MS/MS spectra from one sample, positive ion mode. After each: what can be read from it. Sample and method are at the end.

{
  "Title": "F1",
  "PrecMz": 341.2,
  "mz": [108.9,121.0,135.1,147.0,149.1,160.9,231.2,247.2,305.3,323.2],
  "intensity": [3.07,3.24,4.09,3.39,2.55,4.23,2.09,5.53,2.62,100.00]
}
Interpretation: Best ion formula, uncertain: C23H33O2+. This spectrum alone may not be enough to confirm it.

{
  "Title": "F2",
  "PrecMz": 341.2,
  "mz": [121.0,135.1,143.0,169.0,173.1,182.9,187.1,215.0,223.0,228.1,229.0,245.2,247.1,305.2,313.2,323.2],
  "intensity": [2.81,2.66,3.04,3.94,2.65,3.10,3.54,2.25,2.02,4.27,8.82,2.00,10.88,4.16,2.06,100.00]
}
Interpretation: Best ion formula, uncertain: C23H33O2+. This spectrum alone may not be enough to confirm it.

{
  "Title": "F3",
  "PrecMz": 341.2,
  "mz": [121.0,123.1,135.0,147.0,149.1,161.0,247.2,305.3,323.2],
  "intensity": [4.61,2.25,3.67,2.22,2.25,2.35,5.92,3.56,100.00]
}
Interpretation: Best ion formula, uncertain: C23H33O2+. This spectrum alone may not be enough to confirm it.

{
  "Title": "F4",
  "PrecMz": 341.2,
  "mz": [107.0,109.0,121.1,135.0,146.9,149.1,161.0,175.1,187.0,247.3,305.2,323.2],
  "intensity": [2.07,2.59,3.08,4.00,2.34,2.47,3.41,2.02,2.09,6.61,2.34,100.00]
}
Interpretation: Best ion formula, uncertain: C23H33O2+. This spectrum alone may not be enough to confirm it.

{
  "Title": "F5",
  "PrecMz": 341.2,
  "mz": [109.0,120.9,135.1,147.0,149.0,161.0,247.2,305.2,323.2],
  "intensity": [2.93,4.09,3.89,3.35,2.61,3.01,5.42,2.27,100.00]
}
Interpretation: Best ion formula, uncertain: C23H33O2+. This spectrum alone may not be enough to confirm it.

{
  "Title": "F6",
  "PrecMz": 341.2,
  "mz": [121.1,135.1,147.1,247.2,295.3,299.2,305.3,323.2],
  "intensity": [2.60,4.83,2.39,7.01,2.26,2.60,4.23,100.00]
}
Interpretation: Best ion formula, uncertain: C23H33O2+. This spectrum alone may not be enough to confirm it.

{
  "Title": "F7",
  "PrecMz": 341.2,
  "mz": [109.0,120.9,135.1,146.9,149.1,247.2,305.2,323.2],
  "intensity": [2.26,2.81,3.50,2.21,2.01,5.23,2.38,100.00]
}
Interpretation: Best ion formula, uncertain: C23H33O2+. This spectrum alone may not be enough to confirm it.

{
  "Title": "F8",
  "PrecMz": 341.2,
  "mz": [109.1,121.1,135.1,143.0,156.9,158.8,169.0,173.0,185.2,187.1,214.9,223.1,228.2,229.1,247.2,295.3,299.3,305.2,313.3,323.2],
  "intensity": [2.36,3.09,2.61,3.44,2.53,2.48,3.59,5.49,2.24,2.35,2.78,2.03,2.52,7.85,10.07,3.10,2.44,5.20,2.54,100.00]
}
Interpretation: Best ion formula, uncertain: C23H33O2+. This spectrum alone may not be enough to confirm it.

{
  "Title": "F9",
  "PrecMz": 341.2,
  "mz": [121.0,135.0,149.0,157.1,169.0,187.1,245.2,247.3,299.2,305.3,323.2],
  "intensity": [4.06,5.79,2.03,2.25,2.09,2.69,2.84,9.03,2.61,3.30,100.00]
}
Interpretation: Best ion formula, uncertain: C23H33O2+. This spectrum alone may not be enough to confirm it.

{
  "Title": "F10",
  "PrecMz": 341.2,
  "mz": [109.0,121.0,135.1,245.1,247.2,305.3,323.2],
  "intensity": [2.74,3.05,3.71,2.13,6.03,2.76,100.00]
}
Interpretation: Best ion formula, uncertain: C23H33O2+. This spectrum alone may not be enough to confirm it.

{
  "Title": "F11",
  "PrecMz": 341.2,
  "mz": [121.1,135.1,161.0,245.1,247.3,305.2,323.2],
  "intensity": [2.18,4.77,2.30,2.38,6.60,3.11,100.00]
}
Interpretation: Best ion formula, uncertain: C23H33O2+. This spectrum alone may not be enough to confirm it.

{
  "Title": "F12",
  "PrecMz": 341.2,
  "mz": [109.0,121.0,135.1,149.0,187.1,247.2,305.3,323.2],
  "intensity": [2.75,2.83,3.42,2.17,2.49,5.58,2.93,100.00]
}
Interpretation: Best ion formula, uncertain: C23H33O2+. This spectrum alone may not be enough to confirm it.

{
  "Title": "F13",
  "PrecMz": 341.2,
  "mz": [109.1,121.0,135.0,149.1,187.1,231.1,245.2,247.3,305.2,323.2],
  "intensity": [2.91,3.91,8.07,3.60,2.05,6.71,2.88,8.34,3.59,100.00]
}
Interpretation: Best ion formula, uncertain: C23H33O2+. This spectrum alone may not be enough to confirm it.

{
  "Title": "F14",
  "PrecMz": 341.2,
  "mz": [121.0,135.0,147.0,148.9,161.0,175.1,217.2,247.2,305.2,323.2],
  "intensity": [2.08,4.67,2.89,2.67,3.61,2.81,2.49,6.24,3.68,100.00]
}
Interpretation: Best ion formula, uncertain: C23H33O2+. This spectrum alone may not be enough to confirm it.

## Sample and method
Instrument: LTQ-FT
